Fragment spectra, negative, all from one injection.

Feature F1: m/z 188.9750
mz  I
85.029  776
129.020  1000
No annotation. Retention 8.8 min.

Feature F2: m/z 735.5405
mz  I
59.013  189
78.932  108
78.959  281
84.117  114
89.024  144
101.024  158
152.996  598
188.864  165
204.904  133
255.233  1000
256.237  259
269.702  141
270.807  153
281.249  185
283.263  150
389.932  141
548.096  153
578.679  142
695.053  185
Small ions: 101.024 C4H5O3-, 89.024 C3H5O3-, 59.013 C2H3O2-. Retention 9.1 min.

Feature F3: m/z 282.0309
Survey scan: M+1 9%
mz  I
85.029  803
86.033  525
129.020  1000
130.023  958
Small ions: 129.020 C5H5O4-. Retention 9.3 min.

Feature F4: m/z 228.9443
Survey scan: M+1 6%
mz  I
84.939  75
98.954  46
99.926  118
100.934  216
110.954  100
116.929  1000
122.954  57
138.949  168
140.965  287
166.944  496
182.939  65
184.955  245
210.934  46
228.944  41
Likely inorganic or metal-containing ion. Estimated probability 0.80. Retention 9.3 min.

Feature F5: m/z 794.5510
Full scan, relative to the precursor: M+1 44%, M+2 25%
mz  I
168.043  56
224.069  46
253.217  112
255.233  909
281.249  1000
Tentatively the lipid PC 34:1 (C42H82NO8P, [M+Cl]-). Estimated probability 0.52. Retention 10.0 min.
Peak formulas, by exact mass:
  281.249 = C18H33O2-
  255.233 = C16H31O2-
  253.217 = C16H29O2-

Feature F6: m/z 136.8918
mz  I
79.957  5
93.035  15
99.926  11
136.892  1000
Likely inorganic or metal-containing ion. This scan alone may not settle the call. Estimated probability 0.78. Retention 10.0 min.

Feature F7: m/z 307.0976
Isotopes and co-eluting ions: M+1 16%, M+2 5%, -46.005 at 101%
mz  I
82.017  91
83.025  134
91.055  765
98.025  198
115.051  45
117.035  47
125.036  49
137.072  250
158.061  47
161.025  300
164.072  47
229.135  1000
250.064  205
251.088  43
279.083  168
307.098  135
Composition C19H15O4-; not identified further. Much of the strong signal is not assigned to this ion. Retention 10.6 min.

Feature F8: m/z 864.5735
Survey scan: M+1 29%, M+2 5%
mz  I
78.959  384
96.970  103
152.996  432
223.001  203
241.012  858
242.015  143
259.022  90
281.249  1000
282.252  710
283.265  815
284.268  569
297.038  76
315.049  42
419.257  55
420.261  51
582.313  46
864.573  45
Probably PI 36:1, C45H85O13P, as [M-H]-. The selected precursor is its M+1 isotope peak. Estimated probability 0.90. Retention 11.0 min.

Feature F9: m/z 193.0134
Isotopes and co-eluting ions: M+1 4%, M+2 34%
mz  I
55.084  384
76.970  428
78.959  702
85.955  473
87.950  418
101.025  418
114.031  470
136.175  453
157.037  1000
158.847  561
Best ion formula, uncertain: C4H6ClN4O3-. Retention 12.7 min.

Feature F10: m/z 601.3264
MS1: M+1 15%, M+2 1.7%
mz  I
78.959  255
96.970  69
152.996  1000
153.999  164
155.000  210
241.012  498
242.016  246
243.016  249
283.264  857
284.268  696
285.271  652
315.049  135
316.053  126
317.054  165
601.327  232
Tentatively the lipid LPI 18:0 (C27H53O12P, [M-H]-). The selected precursor is its M+2 isotope peak. Estimated probability 0.63. Retention 12.8 min.

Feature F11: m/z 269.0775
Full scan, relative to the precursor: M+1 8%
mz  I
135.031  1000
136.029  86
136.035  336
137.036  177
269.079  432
Neutral losses: C5H8O4 to 137.036. Small ions: 135.031 C5H3N4O-. Retention 13.6 min.

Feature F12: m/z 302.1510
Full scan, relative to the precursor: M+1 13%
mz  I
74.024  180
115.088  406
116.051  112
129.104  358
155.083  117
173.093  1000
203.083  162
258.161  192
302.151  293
Likely Val-trp, CC(C)C(N)C(=O)NC(Cc1c[nH]c2ccccc12)C(=O)O or a close isomer (C16H21N3O3, [M-H]-). Estimated probability 0.84. Retention 14.0 min.
Peak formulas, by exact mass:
  302.151 = precursor
  258.161 = C15H20N3O-
  203.083 = C11H11N2O2-
  173.093 = C7H13N2O3-
  155.083 = C7H11N2O2-
  129.104 = C6H13N2O-
  116.051 = C8H6N-
  115.088 = C5H11N2O-
  74.024 = C2H4NO2-
Ranked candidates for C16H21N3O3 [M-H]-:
  Val-trp, CC(C)C(N)C(=O)NC(Cc1c[nH]c2ccccc12)C(=O)O 0.84
  other 0.16

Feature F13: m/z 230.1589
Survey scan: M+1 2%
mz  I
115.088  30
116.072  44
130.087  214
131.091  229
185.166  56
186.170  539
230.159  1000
Neutral losses: CO2 to 186.170. Retention 14.3 min.

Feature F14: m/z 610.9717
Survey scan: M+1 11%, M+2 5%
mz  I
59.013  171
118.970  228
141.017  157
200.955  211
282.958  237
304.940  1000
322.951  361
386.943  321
Likely inorganic or metal-containing ion. Estimated probability 0.80. Retention 18.1 min.

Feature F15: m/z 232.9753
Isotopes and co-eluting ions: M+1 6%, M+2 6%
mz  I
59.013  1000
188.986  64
Formula candidates: C7H5O7S- (69% of fragment height). Small ions: 59.013 C2H3O2-. Retention 19.9 min.

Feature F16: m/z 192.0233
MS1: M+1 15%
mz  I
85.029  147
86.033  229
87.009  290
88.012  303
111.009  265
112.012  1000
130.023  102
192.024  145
Composition C6H7O7-; not identified further. The selected precursor is its M+1 isotope peak. Retention 21.2 min.

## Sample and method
Organism: Mus musculus
Instrument: Thermo Exactive Plus Orbitrap
This injection: genotype: wild type; time: 9 h; treatment: LPS; material: bone marrow-derived macrophages; method: HILIC, negative mode; chromatography: HILIC; XBridge BEH Amide (150 x 2.1mm, 2.5um)
Dataset: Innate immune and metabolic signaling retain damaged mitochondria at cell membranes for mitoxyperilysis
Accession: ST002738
